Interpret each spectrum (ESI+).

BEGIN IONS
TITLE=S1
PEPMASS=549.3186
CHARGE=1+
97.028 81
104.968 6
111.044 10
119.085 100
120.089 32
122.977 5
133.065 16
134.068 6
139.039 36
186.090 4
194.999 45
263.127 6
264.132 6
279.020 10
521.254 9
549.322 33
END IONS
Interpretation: By mass alone: 139.039 C7H7O3+, 119.085 C9H11+, 111.044 C6H7O2+, 97.028 C5H5O2+. No confident formula. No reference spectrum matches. Retention 7.2 min.

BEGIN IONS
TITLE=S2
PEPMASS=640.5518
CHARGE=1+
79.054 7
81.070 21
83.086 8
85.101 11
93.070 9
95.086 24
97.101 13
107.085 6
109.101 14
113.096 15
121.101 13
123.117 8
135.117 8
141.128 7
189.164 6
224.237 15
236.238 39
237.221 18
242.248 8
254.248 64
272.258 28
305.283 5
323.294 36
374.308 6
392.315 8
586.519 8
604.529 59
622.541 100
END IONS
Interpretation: Losses from the precursor: H2O to 622.541, 2 H2O to 604.529. A weak lead: Cer 38:2;O5, C38H73NO6, [M+H]+. Retention 9.1 min.

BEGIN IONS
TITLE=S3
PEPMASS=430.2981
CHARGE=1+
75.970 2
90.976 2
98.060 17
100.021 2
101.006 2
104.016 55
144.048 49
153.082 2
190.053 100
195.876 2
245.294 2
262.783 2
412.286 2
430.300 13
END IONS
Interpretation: Tentative formulas, best first: C23H44NO4S+ (score 0.83, explains 80%). The first would be C23H43NO4S as [M+H]+. If C23H44NO4S+: main product ions: 190.053 C7H12NO3S+, 144.048 C6H10NOS+, 104.016 C3H6NOS+. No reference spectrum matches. Retention 6.9 min.

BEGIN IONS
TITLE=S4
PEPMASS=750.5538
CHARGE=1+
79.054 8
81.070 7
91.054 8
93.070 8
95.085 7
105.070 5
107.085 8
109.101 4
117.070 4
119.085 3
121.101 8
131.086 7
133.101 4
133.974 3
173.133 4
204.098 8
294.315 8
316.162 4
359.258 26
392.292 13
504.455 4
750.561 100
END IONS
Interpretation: By mass alone: 131.086 C10H11+, 121.101 C9H13+, 107.085 C8H11+, 95.085 C7H11+, 93.070 C7H9+, 91.054 C7H7+, 81.070 C6H9+, 79.054 C6H7+. No confident formula. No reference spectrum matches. Retention 6.7 min.

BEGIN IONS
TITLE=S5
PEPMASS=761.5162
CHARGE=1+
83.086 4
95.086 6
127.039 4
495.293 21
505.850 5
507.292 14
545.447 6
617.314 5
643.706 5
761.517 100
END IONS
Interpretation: By mass alone: 127.039 C6H7O3+, 95.086 C7H11+, 83.086 C6H11+. No confident formula. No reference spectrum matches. Retention 10.4 min.

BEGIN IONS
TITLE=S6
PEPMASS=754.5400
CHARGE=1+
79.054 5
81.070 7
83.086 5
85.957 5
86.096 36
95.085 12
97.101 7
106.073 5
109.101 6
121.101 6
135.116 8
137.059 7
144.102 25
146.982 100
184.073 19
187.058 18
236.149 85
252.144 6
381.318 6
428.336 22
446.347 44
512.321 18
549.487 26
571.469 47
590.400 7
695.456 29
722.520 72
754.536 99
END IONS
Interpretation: By mass alone: 144.102 C7H14NO2+, 135.116 C10H15+, 121.101 C9H13+, 109.101 C8H13+, 97.101 C7H13+, 95.085 C7H11+, 86.096 C5H12N+, 81.070 C6H9+. No confident formula. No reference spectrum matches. Retention 7.6 min.

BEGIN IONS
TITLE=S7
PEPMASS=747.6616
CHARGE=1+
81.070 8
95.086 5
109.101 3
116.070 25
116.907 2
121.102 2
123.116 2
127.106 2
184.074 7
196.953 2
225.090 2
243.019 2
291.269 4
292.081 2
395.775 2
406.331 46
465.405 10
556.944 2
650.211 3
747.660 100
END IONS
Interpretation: Tentative formulas, best first: C46H87N2O5+ (score 0.74, explains 72%). If C46H87N2O5+: assigned ions: 465.405 C28H53N2O3+, 406.331 C25H44NO3+, 116.070 C5H10NO2+, 81.070 C6H9+. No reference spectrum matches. Retention 9.8 min.

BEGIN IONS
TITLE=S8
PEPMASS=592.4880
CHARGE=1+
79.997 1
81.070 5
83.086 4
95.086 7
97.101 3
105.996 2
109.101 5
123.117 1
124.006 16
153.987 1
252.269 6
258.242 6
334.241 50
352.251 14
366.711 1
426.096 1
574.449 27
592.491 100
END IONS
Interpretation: Tentative composition C34H67NNaO5+. This ion alone may not settle the call. Much of the strong signal is not assigned to this ion. Retention 9.7 min.

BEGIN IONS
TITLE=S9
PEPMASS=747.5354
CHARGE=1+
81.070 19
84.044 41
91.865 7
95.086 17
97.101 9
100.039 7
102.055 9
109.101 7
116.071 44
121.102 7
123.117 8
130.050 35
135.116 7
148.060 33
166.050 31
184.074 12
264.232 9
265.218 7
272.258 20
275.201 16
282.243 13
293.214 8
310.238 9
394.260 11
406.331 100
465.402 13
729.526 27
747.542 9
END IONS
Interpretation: Losses from the precursor: H2O to 729.526. By mass alone: 130.050 C5H8NO3+, 123.117 C9H15+, 116.071 C5H10NO2+, 102.055 C4H8NO2+, 97.101 C7H13+, 95.086 C7H11+, 84.044 C4H6NO+, 81.070 C6H9+. Tentative formulas, best first: C39H75N2O11+ (score 0.29, explains 96%). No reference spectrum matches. Retention 8.3 min.

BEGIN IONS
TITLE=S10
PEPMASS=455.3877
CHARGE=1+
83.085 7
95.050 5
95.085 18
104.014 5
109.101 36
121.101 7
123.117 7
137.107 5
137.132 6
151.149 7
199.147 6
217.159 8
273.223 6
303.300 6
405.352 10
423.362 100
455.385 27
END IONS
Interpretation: Losses from the precursor: CH4O to 423.362. C31H51O2+; most likely C31H50O2 as [M+H]+. No structure assigned. Retention 10.2 min.
Structure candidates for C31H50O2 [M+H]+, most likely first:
  COC1CCC2(C)C3=CC(=O)C4(C)C5CCC(C(C)C)C5(C)CCC4(C)C3CCC2C1(C)C, p=0.10
  COC1CCC2(C)C3CCC4C(=CCC5C(C)(C)C(=O)CCC45C)CC3(C)CCC2C1(C)C, p=0.10
  something else, p=0.80

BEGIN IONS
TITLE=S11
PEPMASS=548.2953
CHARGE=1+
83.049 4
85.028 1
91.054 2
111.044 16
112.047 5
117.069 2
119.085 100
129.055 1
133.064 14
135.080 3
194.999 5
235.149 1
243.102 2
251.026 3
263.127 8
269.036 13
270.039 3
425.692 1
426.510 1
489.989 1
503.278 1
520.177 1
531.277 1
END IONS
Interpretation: By mass alone: 119.085 C9H11+, 111.044 C6H7O2+. Tentative formulas, best first: C24H48NNaO9P+ (score 0.30, explains 85%). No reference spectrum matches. Retention 7.2 min.

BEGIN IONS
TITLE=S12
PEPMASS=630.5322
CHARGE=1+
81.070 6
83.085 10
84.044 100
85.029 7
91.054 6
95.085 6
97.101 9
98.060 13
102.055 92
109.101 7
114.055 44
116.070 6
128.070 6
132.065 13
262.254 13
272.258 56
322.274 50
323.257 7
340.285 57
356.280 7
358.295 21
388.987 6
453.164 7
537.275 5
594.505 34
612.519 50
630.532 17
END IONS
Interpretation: Assigned ions: 102.055 C4H8NO2+, 84.044 C4H6NO+. Tentative composition C36H72NO7+. Retention 9.8 min.

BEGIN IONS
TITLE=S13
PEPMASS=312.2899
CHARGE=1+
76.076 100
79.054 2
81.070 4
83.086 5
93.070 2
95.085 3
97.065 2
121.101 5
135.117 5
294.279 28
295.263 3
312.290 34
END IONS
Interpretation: Losses from the precursor: H2O to 294.279. A weak lead: FA 16:1 amide of isopropanolamine, C19H37NO2, [M+H]+. Retention 5.7 min.

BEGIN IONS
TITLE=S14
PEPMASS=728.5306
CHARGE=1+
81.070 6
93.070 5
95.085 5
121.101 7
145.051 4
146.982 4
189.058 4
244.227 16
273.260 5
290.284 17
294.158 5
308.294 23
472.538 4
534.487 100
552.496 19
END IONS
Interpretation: Losses from the precursor: C6H8O6 to 552.496. By mass alone: 121.101 C9H13+, 81.070 C6H9+. No confident formula. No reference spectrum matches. Retention 6.5 min.

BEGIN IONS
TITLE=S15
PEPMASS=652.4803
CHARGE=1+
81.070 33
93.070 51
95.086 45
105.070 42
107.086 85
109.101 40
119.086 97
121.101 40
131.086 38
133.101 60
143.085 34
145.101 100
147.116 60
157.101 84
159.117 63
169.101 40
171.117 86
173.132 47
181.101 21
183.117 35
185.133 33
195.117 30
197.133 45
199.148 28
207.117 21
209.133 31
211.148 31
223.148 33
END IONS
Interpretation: By mass alone: 171.117 C13H15+, 159.117 C12H15+, 157.101 C12H13+, 147.116 C11H15+, 145.101 C11H13+, 133.101 C10H13+, 119.086 C9H11+, 107.086 C8H11+. Tentative formulas, best first: C37H66NO8+ (score 0.21, explains 100%). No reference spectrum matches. Retention 9.4 min.

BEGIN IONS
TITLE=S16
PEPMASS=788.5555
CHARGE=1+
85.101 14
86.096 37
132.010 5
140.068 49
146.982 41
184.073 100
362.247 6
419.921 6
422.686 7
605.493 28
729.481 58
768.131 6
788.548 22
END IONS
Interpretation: Losses from the precursor: C3H9N to 729.481. Tentative composition C44H80NNaO7P+. Class: Glycerophospholipids. Retention 6.7 min.

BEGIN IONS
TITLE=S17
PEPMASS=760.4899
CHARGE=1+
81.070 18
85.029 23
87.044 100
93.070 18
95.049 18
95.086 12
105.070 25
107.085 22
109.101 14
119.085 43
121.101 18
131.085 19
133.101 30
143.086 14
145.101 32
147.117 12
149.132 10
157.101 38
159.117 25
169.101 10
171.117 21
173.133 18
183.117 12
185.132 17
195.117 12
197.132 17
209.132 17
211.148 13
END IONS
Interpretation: By mass alone: 159.117 C12H15+, 157.101 C12H13+, 145.101 C11H13+, 133.101 C10H13+, 119.085 C9H11+, 105.070 C8H9+, 87.044 C4H7O2+, 85.029 C4H5O2+. No confident formula. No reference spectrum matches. Retention 6.4 min.

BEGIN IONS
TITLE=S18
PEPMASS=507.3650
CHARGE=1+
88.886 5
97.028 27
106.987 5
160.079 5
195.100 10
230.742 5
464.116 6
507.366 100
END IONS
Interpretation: Tentative composition C28H52NaO6+. Retention 8.9 min.

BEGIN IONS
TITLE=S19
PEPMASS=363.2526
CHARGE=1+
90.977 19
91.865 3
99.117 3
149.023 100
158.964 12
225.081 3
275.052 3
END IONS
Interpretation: [M+H]+ of C22H34O4; a weak lead is Diheptyl phthalate, CCCCCCCOC(=O)c1ccccc1C(=O)OCCCCCCC or something close to it. Class: Benzene and substituted derivatives. Retention 8.2 min.
Structure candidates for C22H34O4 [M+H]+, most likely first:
  Diheptyl phthalate, CCCCCCCOC(=O)c1ccccc1C(=O)OCCCCCCC, p=0.56
  Diisoheptyl phthalate, CC(C)CCCCOC(=O)c1ccccc1C(=O)OCCCCC(C)C, p=0.12
  bis(2-ethylpentyl) benzene-1,2-dicarboxylate, CCCC(CC)COC(=O)c1ccccc1C(=O)OCC(CC)CCC, p=0.04
  bis(2,4-dimethylpentan-3-yl) benzene-1,2-dicarboxylate, CC(C)C(OC(=O)c1ccccc1C(=O)OC(C(C)C)C(C)C)C(C)C, p=0.03
  something else, p=0.25

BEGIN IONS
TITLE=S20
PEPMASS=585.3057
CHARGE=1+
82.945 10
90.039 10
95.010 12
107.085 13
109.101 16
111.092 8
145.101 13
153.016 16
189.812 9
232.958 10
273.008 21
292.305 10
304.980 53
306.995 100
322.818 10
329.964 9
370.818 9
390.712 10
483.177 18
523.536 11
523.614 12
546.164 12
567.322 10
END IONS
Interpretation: By mass alone: 145.101 C11H13+, 111.092 C6H11N2+, 109.101 C8H13+, 107.085 C8H11+. No confident formula. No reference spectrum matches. Retention 8.9 min.

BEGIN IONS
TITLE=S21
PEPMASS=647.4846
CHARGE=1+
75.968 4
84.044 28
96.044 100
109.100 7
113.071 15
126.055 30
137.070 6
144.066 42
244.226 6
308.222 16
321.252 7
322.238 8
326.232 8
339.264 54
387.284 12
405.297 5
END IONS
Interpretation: By mass alone: 144.066 C6H10NO3+, 126.055 C6H8NO2+, 113.071 C5H9N2O+, 109.100 C8H13+, 96.044 C5H6NO+, 84.044 C4H6NO+. Tentative formulas, best first: C34H67N2O9+ (score 0.64, explains 97%). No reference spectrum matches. Retention 5.8 min.

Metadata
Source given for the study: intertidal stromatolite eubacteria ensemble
Mass spectrometer: Q Exactive
Preparation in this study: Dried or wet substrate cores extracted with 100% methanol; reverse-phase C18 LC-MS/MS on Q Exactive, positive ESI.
Sample: setting: Lower of pool; material: stromatolite substrate core; extract: methanol (100%); time: day 2; core depth: top; method: C18 reverse phase, positive ESI, Q Exactive
Title: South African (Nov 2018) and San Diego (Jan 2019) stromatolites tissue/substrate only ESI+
